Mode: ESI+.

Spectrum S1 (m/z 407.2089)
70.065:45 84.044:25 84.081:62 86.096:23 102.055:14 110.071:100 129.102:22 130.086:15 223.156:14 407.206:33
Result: Low-mass fragments fit 130.086 C6H12NO2+, 129.102 C6H13N2O+, 110.071 C5H8N3+, 102.055 C4H8NO2+, 86.096 C5H12N+, 84.081 C5H10N+, 84.044 C4H6NO+, 70.065 C4H8N+. Commonly read as 110.071 (histidine immonium), 86.096 (leucine or isoleucine immonium), 84.081 (lysine or pipecolate immonium), though other structures fit. Formula: undetermined. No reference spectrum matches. It comes off at 51 s.

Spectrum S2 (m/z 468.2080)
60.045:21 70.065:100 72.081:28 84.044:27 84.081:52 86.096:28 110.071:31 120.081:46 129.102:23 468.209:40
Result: Ion C18H31N5NaO8+, likely [M+Na]+ of C18H31N5O8; structure open. This ion alone may not settle the call. Confidence 0.78. It comes off at 118 s.
Assigned peaks: 468.209: precursor | 129.102: C6H13N2O+ | 120.081: C8H10N+ | 110.071: C5H8N3+ | 86.096: C5H12N+ | 84.081: C5H10N+ | 84.044: C4H6NO+ | 72.081: C4H10N+ | 70.065: C4H8N+ | 60.045: C2H6NO+

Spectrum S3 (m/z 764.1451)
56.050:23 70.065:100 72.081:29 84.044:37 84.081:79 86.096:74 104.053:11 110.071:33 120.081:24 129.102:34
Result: Low-mass fragments fit 129.102 C6H13N2O+, 120.081 C8H10N+, 110.071 C5H8N3+, 86.096 C5H12N+, 84.081 C5H10N+, 84.044 C4H6NO+, 72.081 C4H10N+, 70.065 C4H8N+, 56.050 C3H6N+. Commonly read as 120.081 (phenylalanine immonium), 110.071 (histidine immonium), 86.096 (leucine or isoleucine immonium), though other structures fit. Formula: undetermined. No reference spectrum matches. It comes off at 360 s.

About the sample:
Organism: Mus musculus
MS platform: Q Exactive
Time: 89 days post infection
Distance from anus: 25 cm
Material: small intestine tissue
Treatment: Trypanosoma cruzi infection
Health: Chagas disease
Setting: jejunum
Method: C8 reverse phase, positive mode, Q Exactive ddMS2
Dataset: Mice GIMap Small-Intestine Positive
